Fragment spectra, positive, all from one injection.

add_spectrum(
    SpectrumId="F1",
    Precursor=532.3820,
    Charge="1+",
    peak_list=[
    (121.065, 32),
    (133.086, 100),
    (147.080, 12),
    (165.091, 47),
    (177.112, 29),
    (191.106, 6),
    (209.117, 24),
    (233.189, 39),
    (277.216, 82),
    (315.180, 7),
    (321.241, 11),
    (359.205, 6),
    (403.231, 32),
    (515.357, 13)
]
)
[M+NH4]+ of C28H50O8, probably CC(C)(C)CC(C)(C)c1ccc(OCCOCCOCCOCCOCCOCCOCCO)cc1. RT = 877 s.
Assigned peaks: m/z 515.357 C28H51O8+ | m/z 403.231 C20H35O8+ | m/z 359.205 C18H31O7+ | m/z 315.180 C16H27O6+ | m/z 277.216 C18H29O2+ | m/z 233.189 C16H25O+ | m/z 209.117 C12H17O3+ | m/z 191.106 C12H15O2+ | m/z 165.091 C10H13O2+ | m/z 147.080 C10H11O+ | m/z 121.065 C8H9O+
Structure candidates for C28H50O8 [M+NH4]+, most likely first: CC(C)(C)CC(C)(C)c1ccc(OCCOCCOCCOCCOCCOCCOCCO)cc1 (74%) | not listed (26%)

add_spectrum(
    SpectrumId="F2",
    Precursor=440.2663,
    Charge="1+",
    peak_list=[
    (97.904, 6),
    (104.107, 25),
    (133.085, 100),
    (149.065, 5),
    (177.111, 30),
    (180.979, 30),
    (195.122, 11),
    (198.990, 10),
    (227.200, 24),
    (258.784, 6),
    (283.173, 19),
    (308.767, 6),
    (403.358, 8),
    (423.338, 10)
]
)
Formula candidates: C20H42NO7S+ (68% of fragment height). Assuming C20H42NO7S+: fragment formulas: 283.173 C12H27O7+, 227.200 C14H27O2+, 198.990 C4H7O7S+, 195.122 C8H19O5+, 180.979 C4H5O6S+, 177.111 C8H17O4+, 133.085 C6H13O3+. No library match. RT = 884 s

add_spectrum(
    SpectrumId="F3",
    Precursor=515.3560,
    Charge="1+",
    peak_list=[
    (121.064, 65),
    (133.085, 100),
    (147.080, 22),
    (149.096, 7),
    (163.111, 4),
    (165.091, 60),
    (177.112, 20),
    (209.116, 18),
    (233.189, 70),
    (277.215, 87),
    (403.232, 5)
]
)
[M+H]+ of C28H50O8; best candidate, uncertain: CC(C)(C)CC(C)(C)c1ccc(OCCOCCOCCOCCOCCOCCOCCO)cc1. Likely class: Benzene and substituted derivatives. RT = 885 s.
Assigned peaks: m/z 403.232 C20H35O8+ | m/z 277.215 C18H29O2+ | m/z 233.189 C16H25O+ | m/z 209.116 C12H17O3+ | m/z 165.091 C10H13O2+ | m/z 163.111 C11H15O+ | m/z 149.096 C10H13O+ | m/z 147.080 C10H11O+ | m/z 121.064 C8H9O+
Structure candidates for C28H50O8 [M+H]+, most likely first: CC(C)(C)CC(C)(C)c1ccc(OCCOCCOCCOCCOCCOCCOCCO)cc1 (67%) | CCCCCCCCc1ccc(OCCOCCOCCOCCOCCOCCOCCO)cc1 (3%) | not listed (30%)

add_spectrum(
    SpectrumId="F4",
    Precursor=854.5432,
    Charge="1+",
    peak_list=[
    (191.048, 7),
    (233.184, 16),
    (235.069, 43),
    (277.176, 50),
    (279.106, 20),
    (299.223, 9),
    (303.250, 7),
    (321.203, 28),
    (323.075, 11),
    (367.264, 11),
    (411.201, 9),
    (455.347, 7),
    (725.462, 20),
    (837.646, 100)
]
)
Ion formula C42H80NO16+; adduct and structure open. A better scan would help confirm this. Much of the strong signal is not assigned to this ion. RT = 888 s

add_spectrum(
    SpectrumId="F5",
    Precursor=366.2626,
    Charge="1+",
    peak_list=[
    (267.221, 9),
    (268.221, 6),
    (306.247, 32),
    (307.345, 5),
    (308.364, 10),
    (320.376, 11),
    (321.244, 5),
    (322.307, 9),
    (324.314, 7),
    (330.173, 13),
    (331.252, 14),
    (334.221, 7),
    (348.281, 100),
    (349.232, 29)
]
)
Ion formula probably C21H36NO4+. Much of the strong signal is not assigned to this ion. RT = 889 s

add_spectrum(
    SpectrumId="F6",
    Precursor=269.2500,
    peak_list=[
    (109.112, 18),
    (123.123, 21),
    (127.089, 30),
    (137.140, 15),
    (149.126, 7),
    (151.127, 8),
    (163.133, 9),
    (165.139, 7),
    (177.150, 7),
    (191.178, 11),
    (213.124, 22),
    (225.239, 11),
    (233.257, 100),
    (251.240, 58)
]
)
Neutral losses: H2O to 251.240. No confident formula. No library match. RT = 891 s

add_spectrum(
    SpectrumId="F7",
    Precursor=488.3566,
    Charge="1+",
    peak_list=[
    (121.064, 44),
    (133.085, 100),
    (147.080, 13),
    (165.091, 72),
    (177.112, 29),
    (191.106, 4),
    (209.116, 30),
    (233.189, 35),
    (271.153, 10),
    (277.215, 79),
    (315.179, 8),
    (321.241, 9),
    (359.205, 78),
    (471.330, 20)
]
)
[M+NH4]+ of C26H46O7, probably CC(C)(C)CC(C)(C)c1ccc(OCCOCCOCCOCCOCCOCCO)cc1. Likely class: Benzene and substituted derivatives. RT = 893 s.
Assigned peaks: m/z 471.330 C26H47O7+ | m/z 359.205 C18H31O7+ | m/z 315.179 C16H27O6+ | m/z 271.153 C14H23O5+ | m/z 233.189 C16H25O+ | m/z 209.116 C12H17O3+ | m/z 191.106 C12H15O2+ | m/z 165.091 C10H13O2+ | m/z 147.080 C10H11O+ | m/z 121.064 C8H9O+
Structure candidates for C26H46O7 [M+NH4]+, most likely first: CC(C)(C)CC(C)(C)c1ccc(OCCOCCOCCOCCOCCOCCO)cc1 (73%) | not listed (27%)

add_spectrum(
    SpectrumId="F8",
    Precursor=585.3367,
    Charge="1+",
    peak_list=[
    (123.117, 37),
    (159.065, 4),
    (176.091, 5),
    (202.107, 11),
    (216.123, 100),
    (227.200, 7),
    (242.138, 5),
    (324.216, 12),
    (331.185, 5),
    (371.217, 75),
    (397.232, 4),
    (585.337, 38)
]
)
By mass alone: 123.117 C9H15+. Formula candidates: C29H49N2O10+ (98% of fragment height). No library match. RT = 897 s

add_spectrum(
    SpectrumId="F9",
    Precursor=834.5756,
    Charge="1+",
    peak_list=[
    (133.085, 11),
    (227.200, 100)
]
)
[M+NH4]+ of C40H80O16; a weak lead is CCCCCCCCCCCC(=O)OCCOCCOCCOCCOCCOCCOCCOCCOCCOCCOCCOCCOCCOCCO or something close to it. RT = 898 s.
Assigned peaks: m/z 227.200 C14H27O2+ | m/z 133.085 C6H13O3+
Structure candidates for C40H80O16 [M+NH4]+, most likely first: CCCCCCCCCCCC(=O)OCCOCCOCCOCCOCCOCCOCCOCCOCCOCCOCCOCCOCCOCCO (51%) | not listed (49%)

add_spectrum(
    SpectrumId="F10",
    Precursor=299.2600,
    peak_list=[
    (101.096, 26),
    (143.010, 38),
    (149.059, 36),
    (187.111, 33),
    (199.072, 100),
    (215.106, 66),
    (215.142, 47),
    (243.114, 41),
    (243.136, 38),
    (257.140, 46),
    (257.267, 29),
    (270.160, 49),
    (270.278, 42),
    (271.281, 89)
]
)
No confident formula. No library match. RT = 901 s

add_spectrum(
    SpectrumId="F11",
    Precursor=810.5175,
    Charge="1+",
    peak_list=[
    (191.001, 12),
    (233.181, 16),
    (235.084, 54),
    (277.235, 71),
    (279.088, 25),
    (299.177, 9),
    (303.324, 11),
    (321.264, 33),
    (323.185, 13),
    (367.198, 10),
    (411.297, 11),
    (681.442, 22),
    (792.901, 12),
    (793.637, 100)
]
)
Ion formula C40H76NO15+; adduct and structure open. A better scan would help confirm this. RT = 904 s

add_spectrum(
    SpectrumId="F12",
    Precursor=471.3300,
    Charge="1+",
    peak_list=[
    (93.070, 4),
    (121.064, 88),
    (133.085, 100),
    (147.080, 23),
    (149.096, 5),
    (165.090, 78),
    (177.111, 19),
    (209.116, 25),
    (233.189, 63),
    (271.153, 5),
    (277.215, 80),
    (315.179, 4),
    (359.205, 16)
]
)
[M+H]+ of C26H46O7; best candidate, uncertain: CC(C)(C)CC(C)(C)c1ccc(OCCOCCOCCOCCOCCOCCO)cc1. RT = 905 s.
Assigned peaks: m/z 359.205 C18H31O7+ | m/z 315.179 C16H27O6+ | m/z 277.215 C18H29O2+ | m/z 271.153 C14H23O5+ | m/z 233.189 C16H25O+ | m/z 209.116 C12H17O3+ | m/z 165.090 C10H13O2+ | m/z 149.096 C10H13O+ | m/z 147.080 C10H11O+ | m/z 121.064 C8H9O+ | m/z 93.070 C7H9+
Structure candidates for C26H46O7 [M+H]+, most likely first: CC(C)(C)CC(C)(C)c1ccc(OCCOCCOCCOCCOCCOCCO)cc1 (67%) | not listed (33%)

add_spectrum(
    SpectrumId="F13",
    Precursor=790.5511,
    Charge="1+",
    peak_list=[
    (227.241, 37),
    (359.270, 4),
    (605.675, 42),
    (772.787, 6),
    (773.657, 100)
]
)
Ion formula probably C38H80NO15+. A better scan would help confirm this. Much of the strong signal is not assigned to this ion. RT = 906 s

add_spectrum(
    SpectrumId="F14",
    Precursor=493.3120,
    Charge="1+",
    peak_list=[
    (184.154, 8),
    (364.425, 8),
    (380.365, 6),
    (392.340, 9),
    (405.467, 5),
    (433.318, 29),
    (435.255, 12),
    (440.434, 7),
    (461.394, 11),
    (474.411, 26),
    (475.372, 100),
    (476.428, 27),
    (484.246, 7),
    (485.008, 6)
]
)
Ion formula C26H46NaO7+; adduct and structure open. Another ion of the same compound would help confirm this. RT = 907 s

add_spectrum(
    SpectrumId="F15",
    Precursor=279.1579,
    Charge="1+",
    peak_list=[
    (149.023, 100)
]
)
[M+H]+ of C16H22O4; a weak lead is Dibutyl phthalate, CCCCOC(=O)c1ccccc1C(=O)OCCCC or something close to it. RT = 914 s.
Assigned peaks: m/z 149.023 C8H5O3+
Structure candidates for C16H22O4 [M+H]+, most likely first: Dibutyl phthalate, CCCCOC(=O)c1ccccc1C(=O)OCCCC (52%) | Diisobutyl phthalate, CC(C)COC(=O)c1ccccc1C(=O)OCC(C)C (7%) | MEHP, CCCCC(CC)COC(=O)c1ccccc1C(=O)O (5%) | not listed (36%)

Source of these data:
Species: Homo sapiens
Mass spectrometer: LTQ Orbitrap Velos
Run details: time: 24 h; material: primary human airway epithelial cells; treatment: icMERS-CoV infection; method: lipidomics LC-MS/MS positive mode, HSS T3 column, LTQ Orbitrap Velos
Dataset: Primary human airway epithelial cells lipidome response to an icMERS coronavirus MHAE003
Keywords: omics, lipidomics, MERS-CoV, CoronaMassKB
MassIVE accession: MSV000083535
